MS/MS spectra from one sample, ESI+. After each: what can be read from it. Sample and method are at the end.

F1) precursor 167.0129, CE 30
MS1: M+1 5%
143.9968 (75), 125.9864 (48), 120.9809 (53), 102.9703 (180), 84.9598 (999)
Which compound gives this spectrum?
Likely inorganic or metal-containing ion. Estimated probability 0.80. Eluted at 10.4 min.

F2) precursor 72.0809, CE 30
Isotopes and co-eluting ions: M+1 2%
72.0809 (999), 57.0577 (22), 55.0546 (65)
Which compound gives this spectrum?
The ion is C4H10N+. Possibly formed in the source. Estimated probability 1.00. Eluted at 10.2 min.
Peaks:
72.0809 C4H10N+ precursor
55.0546 C4H7+ loss of NH3

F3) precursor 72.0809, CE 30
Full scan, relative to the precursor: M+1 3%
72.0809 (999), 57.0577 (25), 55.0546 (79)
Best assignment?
The ion is C4H10N+. Possibly formed in the source. Estimated probability 1.00. Eluted at 10.5 min.
Peaks:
72.0809 C4H10N+ precursor
55.0546 C4H7+ loss of NH3

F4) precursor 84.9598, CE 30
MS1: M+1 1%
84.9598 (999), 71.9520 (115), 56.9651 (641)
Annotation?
Likely inorganic or metal-containing ion. Estimated probability 0.80. Eluted at 10.4 min.

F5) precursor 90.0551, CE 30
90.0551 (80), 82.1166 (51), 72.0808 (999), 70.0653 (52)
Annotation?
Best ion formula, uncertain: C3H8NO2+. Much of the strong signal is not assigned to this ion. Eluted at 10.5 min.

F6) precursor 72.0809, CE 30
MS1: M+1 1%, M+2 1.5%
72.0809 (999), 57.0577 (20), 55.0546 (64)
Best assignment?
The ion is C4H10N+. Possibly formed in the source. Estimated probability 1.00. Eluted at 10.3 min.
Peaks:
72.0809 C4H10N+ precursor
55.0546 C4H7+ loss of NH3

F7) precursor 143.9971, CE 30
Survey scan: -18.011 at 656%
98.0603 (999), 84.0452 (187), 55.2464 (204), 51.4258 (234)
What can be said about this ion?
Likely inorganic or metal-containing ion. This scan alone may not settle the call. Estimated probability 0.78. Eluted at 10.4 min.

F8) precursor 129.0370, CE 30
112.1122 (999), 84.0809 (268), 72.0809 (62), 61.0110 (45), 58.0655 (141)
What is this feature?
Unknown. The spectrum may be mixed. Eluted at 10.4 min.

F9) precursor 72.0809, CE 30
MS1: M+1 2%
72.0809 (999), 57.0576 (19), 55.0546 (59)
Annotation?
The ion is C4H10N+. Possibly formed in the source. Estimated probability 1.00. Eluted at 10.3 min.
Peaks:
72.0809 C4H10N+ precursor
55.0546 C4H7+ loss of NH3

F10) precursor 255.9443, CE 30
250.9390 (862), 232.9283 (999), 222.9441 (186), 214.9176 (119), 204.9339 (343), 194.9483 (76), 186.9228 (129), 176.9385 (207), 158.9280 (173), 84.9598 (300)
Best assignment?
Likely inorganic or metal-containing ion. Estimated probability 0.80. Eluted at 10.4 min.

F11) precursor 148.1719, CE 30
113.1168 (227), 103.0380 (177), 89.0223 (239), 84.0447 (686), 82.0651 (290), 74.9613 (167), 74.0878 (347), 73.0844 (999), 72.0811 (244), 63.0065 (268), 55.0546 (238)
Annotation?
Unknown. The spectrum may be mixed. Eluted at 10.3 min.

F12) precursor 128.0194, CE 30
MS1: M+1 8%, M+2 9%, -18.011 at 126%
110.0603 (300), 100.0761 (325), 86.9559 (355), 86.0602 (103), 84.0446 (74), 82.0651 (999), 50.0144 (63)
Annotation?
Likely inorganic or metal-containing ion. This scan alone may not settle the call. Estimated probability 0.78. Eluted at 10.4 min.

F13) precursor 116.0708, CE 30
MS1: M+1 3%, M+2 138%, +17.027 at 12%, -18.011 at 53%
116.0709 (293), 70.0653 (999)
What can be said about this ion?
Ion C5H10NO2+, likely [M+H]+ of C5H9NO2; structure open. This scan alone may not settle the call. Estimated probability 0.75. Eluted at 10.6 min.
Possible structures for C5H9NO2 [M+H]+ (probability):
Proline, O=C(O)C1CCCN1 (0.32)
something else (0.68)
Peaks:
116.0709 C5H10NO2+ precursor
70.0653 C4H8N+ loss of CH2O2

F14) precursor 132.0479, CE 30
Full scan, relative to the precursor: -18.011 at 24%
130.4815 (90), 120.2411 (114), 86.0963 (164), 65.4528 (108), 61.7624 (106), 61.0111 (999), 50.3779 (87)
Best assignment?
The ion is C5H10NOS+. Estimated probability 1.00. Eluted at 10.6 min.
Peaks:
61.0111 C2H5S+ loss of C3H5NO

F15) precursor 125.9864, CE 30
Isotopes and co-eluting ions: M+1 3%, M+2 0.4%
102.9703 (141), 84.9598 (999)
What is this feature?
Likely calcium adduct ion: CaC3H4NO2+. Estimated probability 0.65. Eluted at 10.3 min.

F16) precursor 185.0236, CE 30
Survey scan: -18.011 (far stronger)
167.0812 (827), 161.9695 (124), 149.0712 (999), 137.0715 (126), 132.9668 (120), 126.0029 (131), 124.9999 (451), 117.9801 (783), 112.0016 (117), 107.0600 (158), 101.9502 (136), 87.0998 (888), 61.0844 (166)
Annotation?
Likely inorganic or metal-containing ion. This scan alone may not settle the call. Estimated probability 0.78. Eluted at 10.3 min.

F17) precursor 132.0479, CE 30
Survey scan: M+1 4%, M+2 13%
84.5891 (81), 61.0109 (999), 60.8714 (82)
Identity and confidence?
The ion is C5H10NOS+. This scan alone may not settle the call. Estimated probability 0.98. Eluted at 10.6 min.
Peaks:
61.0109 C2H5S+ loss of C3H5NO

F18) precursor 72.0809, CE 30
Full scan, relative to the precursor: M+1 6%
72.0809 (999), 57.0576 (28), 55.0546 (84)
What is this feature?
The ion is C4H10N+. Possibly formed in the source. Estimated probability 1.00. Eluted at 10.6 min.
Peaks:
72.0809 C4H10N+ precursor
55.0546 C4H7+ loss of NH3

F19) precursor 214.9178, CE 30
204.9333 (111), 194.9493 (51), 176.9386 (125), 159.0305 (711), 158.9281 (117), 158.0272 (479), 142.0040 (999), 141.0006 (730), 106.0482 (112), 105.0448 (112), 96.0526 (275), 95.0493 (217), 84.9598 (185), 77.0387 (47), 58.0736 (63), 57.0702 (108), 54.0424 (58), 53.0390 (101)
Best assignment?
Likely inorganic or metal-containing ion. This scan alone may not settle the call. Estimated probability 0.78. The spectrum may be mixed. Eluted at 10.3 min.

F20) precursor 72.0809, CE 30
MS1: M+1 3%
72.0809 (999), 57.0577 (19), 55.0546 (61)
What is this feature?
The ion is C4H10N+. Possibly formed in the source. Estimated probability 1.00. Eluted at 10.4 min.
Peaks:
72.0809 C4H10N+ precursor
55.0546 C4H7+ loss of NH3

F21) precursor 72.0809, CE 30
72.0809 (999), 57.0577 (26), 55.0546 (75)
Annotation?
The ion is C4H10N+. Possibly formed in the source. Estimated probability 1.00. Eluted at 10.5 min.
Peaks:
72.0809 C4H10N+ precursor
55.0546 C4H7+ loss of NH3

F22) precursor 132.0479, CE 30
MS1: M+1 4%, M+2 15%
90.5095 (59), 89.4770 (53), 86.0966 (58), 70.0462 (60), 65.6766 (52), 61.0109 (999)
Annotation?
The ion is C5H10NOS+. Estimated probability 1.00. Eluted at 10.4 min.
Peaks:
61.0109 C2H5S+ loss of C3H5NO

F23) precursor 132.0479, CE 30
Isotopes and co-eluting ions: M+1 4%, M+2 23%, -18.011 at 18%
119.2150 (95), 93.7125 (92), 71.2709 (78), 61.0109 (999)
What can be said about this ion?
The ion is C5H10NOS+. This scan alone may not settle the call. Estimated probability 0.98. Eluted at 10.3 min.
Peaks:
61.0109 C2H5S+ loss of C3H5NO

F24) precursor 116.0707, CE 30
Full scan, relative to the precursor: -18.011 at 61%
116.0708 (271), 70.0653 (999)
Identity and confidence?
Likely Proline, O=C(O)C1CCCN1 (C5H9NO2, [M+H]+). This scan alone may not settle the call. Estimated probability 0.84. Eluted at 10.5 min.
Possible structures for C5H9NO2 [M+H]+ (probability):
Proline, O=C(O)C1CCCN1 (0.84)
something else (0.16)
Peaks:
116.0708 C5H10NO2+ precursor
70.0653 C4H8N+ pyrrolinium (proline/pyrrolidine immonium)

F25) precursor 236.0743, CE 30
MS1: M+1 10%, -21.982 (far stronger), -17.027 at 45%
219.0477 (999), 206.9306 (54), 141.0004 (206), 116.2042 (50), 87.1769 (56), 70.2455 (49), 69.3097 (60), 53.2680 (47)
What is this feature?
The ion is C12H14NO2S+. Estimated probability 0.91. Eluted at 10.6 min.
Peaks:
219.0477 C12H11O2S+ loss of NH3
141.0004 C6H5O2S+ loss of C6H9N

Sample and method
Species: Arabidopsis thaliana
Instrument: Thermo Q Exactive HF hybrid Orbitrap
This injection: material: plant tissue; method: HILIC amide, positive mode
Data set: Arabidopsis Nit1 knockout metabolomics
